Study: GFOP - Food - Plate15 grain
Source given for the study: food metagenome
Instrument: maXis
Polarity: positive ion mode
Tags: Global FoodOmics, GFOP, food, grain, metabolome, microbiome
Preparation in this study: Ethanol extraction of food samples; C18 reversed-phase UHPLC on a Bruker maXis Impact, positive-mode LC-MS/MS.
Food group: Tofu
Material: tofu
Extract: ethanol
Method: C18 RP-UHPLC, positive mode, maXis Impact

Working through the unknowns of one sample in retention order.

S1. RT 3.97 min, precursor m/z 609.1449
strong (>50%): 177.055 [C10H9O3+] | medium (10-50%): 145.028 [C9H5O2+],181.049 [C9H9O4+],178.059 | weak (<10%): 207.064 [C11H11O4+],182.053
What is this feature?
Ion formula probably C27H29O16+.

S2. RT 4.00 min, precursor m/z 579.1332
strong (>50%): 177.054 [C10H9O3+] | medium (10-50%): 145.028 [C9H5O2+],178.058,151.039 [C8H7O3+] | weak (<10%): 146.032,149.059
Which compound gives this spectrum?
Ion formula probably C26H27O15+.

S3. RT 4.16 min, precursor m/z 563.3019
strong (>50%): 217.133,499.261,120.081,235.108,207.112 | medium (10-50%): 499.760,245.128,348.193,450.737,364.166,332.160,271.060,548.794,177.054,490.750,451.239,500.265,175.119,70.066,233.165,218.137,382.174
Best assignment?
Low-mass fragments fit 120.081 C8H10N+. Commonly read as 120.081 (phenylalanine immonium), though other structures fit.

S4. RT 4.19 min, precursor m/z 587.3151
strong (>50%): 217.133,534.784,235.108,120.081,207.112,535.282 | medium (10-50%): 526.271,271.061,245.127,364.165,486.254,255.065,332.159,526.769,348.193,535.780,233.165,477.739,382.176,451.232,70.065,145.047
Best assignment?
Low-mass fragments fit 120.081 C8H10N+, 70.065 C4H8N+. Commonly read as 120.081 (phenylalanine immonium), 70.065 (proline immonium), though other structures fit.

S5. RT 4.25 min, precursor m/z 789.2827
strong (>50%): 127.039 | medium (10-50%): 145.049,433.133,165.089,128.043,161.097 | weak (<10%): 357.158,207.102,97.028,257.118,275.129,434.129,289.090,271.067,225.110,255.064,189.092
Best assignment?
Low-mass fragments fit 127.039 C6H7O3+, 97.028 C5H5O2+.

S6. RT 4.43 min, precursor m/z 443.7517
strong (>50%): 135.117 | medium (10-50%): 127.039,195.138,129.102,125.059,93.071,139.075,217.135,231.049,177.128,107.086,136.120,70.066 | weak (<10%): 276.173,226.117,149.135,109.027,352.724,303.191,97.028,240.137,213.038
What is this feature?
Low-mass fragments fit 135.117 C10H15+, 127.039 C6H7O3+, 107.086 C8H11+.

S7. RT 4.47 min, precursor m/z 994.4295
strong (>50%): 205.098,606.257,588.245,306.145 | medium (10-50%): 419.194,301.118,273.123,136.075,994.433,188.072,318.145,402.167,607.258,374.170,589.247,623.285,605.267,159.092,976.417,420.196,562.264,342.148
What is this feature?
Losses from the precursor: H2O to 976.417. Low-mass fragments fit 159.092 C10H11N2+. Commonly read as 159.092 (tryptophan immonium), though other structures fit.

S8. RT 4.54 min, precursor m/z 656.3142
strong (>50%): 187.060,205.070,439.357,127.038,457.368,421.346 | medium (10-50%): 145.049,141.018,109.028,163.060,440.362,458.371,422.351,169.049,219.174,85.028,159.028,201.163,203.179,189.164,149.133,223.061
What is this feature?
Low-mass fragments fit 149.133 C11H17+, 109.028 C6H5O2+, 85.028 C4H5O2+.

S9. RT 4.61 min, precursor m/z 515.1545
strong (>50%): 285.075 [C16H13O5+] | medium (10-50%): 271.059 [C15H11O5+],269.079,286.077 | weak (<10%): 335.026,270.083,177.051,129.104,272.065,287.059
What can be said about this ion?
Ion formula probably C26H27O11+.

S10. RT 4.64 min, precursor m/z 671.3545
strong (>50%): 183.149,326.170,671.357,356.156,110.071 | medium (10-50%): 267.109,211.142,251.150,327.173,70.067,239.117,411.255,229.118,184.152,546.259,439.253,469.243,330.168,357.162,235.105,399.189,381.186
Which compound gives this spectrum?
Low-mass fragments fit 110.071 C5H8N3+. Commonly read as 110.071 (histidine immonium), though other structures fit.

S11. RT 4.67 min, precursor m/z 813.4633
strong (>50%): 457.370,439.357 [C30H47O2+],141.018 [C6H5O4+],421.347 [C30H45O+] | medium (10-50%): 127.039 [C6H7O3+],458.373,440.359,163.060 [C6H11O5+],422.344,159.028 [C6H7O5+],189.164 [C14H21+],219.174 [C15H23O+],149.132 [C11H17+],201.164 [C15H21+] | weak (<10%): 433.132,175.145,263.201 [C17H27O2+],455.354,145.050 [C6H9O4+],381.316 [C27H41O+],177.039 [C6H9O6+],615.386 [C36H55O8+]
What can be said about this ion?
Composition C42H69O15+; not identified further.

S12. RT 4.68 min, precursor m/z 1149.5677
strong (>50%): 205.071 [C8H13O6+],439.357 [C30H47O2+] | medium (10-50%): 187.060 [C8H11O5+],421.347 [C30H45O+],457.367 [C30H49O3+],440.360,127.039 [C6H7O3+],141.018 [C6H5O4+],247.081 [C10H15O7+],169.049 [C8H9O4+],337.113 [C13H21O10+],145.050 [C6H9O4+],163.060 [C6H11O5+],422.350 | weak (<10%): 241.071 [C11H13O6+],458.370,206.073,159.028 [C6H7O5+],319.102 [C13H19O9+],109.029 [C6H5O2+],283.082 [C13H15O7+],301.091 [C13H17O8+]
What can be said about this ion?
[M+H]+ of C55H88O25; a weak lead is CC(=O)OC1C(OC2OC(C)C(O)C(O)C2O)C(C)(C)CC2C3=CCC4C5(C)CCC(OC6OC(C(=O)O)C(O)C(OC7OC(CO)C(O)C7O)C6OC6OC(CO)C(O)C(O)C6O)C(C)(C)C5CCC4(C)C3(C)CC(O)C21CO or something close to it.

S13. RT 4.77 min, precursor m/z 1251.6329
strong (>50%): 423.363 [C30H47O+] | medium (10-50%): 441.375,147.065 [C6H11O4+],424.366,405.352 [C30H45+],163.060 [C6H11O5+],599.392,421.348 [C30H45O+],145.048,129.054 [C6H9O3+],273.099,439.356 [C30H47O2+],438.343,309.119,437.339,127.038 [C6H7O3+],187.058,442.378,141.020,247.079,217.196,203.178
What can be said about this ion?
[M+H]+ of C60H98O27; a weak lead is CC1OC(OC2C(OC3C(OC4C(O)C(C(=O)O)OC(OC5CCC6(C)C(CCC7(C)C6CC=C6C8CC(C)(C)CCC8(CO)C(O)CC67C)C5(C)C)C4OC4OC(CO)C(O)C(O)C4O)OC(CO)C(O)C3O)OC(C)C(O)C2O)C(O)C(O)C1O or something close to it.

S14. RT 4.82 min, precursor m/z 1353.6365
strong (>50%): 247.081 [C10H15O7+],169.050 [C8H9O4+],439.357 [C30H47O2+] | medium (10-50%): 457.368 [C30H49O3+],187.060 [C8H11O5+],421.346 [C30H45O+],109.028 [C6H5O2+],379.124 [C15H23O11+],440.362,127.039 [C6H7O3+],163.060 [C6H11O5+],458.371,422.350,615.390,141.018 [C6H5O4+],145.049 [C6H9O4+] | weak (<10%): 229.071 [C10H13O6+],248.085,361.113 [C15H21O10+],241.070 [C11H13O6+],159.029 [C6H7O5+],597.381
What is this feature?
Likely formula C63H100O31 ([M+H]+, ion C63H101O31+). Likely class: Organooxygen compounds.
Structure candidates for C63H100O31 [M+H]+, most likely first: CC(=O)OCC1OC(OC2C(O)COC(OC3C(O)C(C)(C)CC4C5=CCC6C7(C)CCC(OC8OC(C(=O)O)C(O)C(O)C8OC8OC(CO)C(O)C(O)C8OC8OC(CO)C(O)C(O)C8O)C(C)(CO)C7CCC6(C)C5(C)CCC43C)C2O)C(O)C(O)C1OC(C)=O (in silico) (0.07) | CC(=O)OCC1OC(OC2C(O)COC(OC3C(O)C(C)(C)CC4C5=CCC6C7(C)CCC(OC8OC(C(=O)O)C(O)C(O)C8OC8OC(CO)C(O)C(O)C8OC8OC(CO)C(O)C(O)C8O)C(C)(CO)C7CCC6(C)C5(C)CCC43C)C2O)C(O)C(OC(C)=O)C1O (in silico) (0.05) | other (0.88)

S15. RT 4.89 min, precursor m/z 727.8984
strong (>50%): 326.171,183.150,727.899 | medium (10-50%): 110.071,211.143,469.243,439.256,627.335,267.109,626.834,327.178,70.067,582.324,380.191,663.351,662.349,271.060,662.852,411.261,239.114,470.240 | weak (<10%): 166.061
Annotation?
Low-mass fragments fit 110.071 C5H8N3+. Commonly read as 110.071 (histidine immonium), though other structures fit.

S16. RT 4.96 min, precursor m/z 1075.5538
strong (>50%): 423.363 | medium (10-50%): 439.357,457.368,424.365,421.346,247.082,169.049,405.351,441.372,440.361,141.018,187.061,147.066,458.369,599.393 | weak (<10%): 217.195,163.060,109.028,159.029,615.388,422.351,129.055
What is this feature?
Low-mass fragments fit 163.060 C6H11O5+, 141.018 C6H5O4+, 129.055 C6H9O3+.

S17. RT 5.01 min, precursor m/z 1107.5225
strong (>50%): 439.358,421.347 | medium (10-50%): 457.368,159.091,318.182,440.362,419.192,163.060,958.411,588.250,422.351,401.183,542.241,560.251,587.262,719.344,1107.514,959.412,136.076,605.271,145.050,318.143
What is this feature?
Low-mass fragments fit 159.091 C10H11N2+, 136.076 C8H10NO+. Commonly read as 159.091 (tryptophan immonium), 136.076 (tyrosine immonium), though other structures fit.

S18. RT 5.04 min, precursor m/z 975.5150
strong (>50%): 455.352 [C30H47O3+],457.369,439.359 | medium (10-50%): 163.060 [C6H11O5+],421.347 [C30H45O+],456.359 [C30H48O3+•],437.344,473.363 [C30H49O4+],440.361,458.373,141.018 [C6H5O4+],145.049 [C6H9O4+],438.345,422.345,231.177,474.365,631.386 [C36H55O9+] | weak (<10%): 453.341 [C23H49O8+],193.159 [C13H21O+],470.335,207.174 [C14H23O+],205.156
Which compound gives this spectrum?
Likely formula C48H78O20 ([M+H]+, ion C48H79O20+). This scan alone may not settle the call.

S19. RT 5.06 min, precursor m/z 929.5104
strong (>50%): 439.357 [C30H47O2+],457.369 [C30H49O3+],423.363 [C30H47O+] | medium (10-50%): 421.348,440.361,141.017,441.368,424.362,458.373,147.065 [C6H11O4+],405.354,163.060 [C6H11O5+],615.391 [C36H55O8+],205.158 [C14H21O+],207.174 [C14H23O+],201.164 [C15H21+],203.180,233.187,422.352,149.135,159.027 | weak (<10%): 129.056
What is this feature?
Likely formula C47H76O18 ([M+H]+, ion C47H77O18+). Likely class: Prenol lipids.
Structure candidates for C47H76O18 [M+H]+, most likely first: CC1OC(OC2C(OC3C(OC4CCC5(C)C(CCC6(C)C5CC=C5C7CC(C)(CO)CC(O)C7(C)CCC56C)C4(C)CO)OC(C(=O)O)C(O)C3O)OCC(O)C2O)C(O)C(O)C1O (0.28) | CC1OC(OC2C(OC3C(OC4CCC5(C)C(CCC6(C)C5CC=C5C7CC(C)(C)C(O)C(O)C7(C)CCC56C)C4(C)CO)OC(C(=O)O)C(O)C3O)OCC(O)C2O)C(O)C(O)C1O (0.03) | other (0.69)

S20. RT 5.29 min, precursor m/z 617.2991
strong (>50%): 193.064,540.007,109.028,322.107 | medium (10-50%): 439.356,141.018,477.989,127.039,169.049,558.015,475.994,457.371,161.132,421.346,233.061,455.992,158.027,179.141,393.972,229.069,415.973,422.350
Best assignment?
Low-mass fragments fit 169.049 C8H9O4+, 161.132 C12H17+, 127.039 C6H7O3+, 109.028 C6H5O2+.

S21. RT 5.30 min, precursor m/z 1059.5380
strong (>50%): 423.362 [C30H47O+] | medium (10-50%): 424.366,405.352 [C30H45+] | weak (<10%): 147.064 [C6H11O4+],141.018 [C6H5O4+],217.195 [C16H25+],599.394 [C36H55O7+],203.180 [C15H23+],406.356,129.054 [C6H9O3+],581.385,425.371,159.029 [C6H7O5+],201.164 [C15H21+],365.320 [C27H41+],163.058,189.162,177.163,243.210,205.160,600.397,441.372
Which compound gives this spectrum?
Likely formula C52H82O22 ([M+H]+, ion C52H83O22+). Likely class: Prenol lipids.

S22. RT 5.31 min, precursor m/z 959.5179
strong (>50%): 437.343,439.356 [C30H47O2+],455.353 [C30H47O3+] | medium (10-50%): 421.348 [C30H45O+],457.366 [C30H49O3+],438.346,147.065 [C6H11O4+],141.019 [C6H5O4+],419.333,453.334,456.354,440.362,454.339,613.371,129.054 [C6H9O3+],215.176,458.370,159.029 [C6H7O5+],177.163 [C13H21+] | weak (<10%): 201.162,233.186,219.176
Which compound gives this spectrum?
Composition C48H79O19+; not identified further.
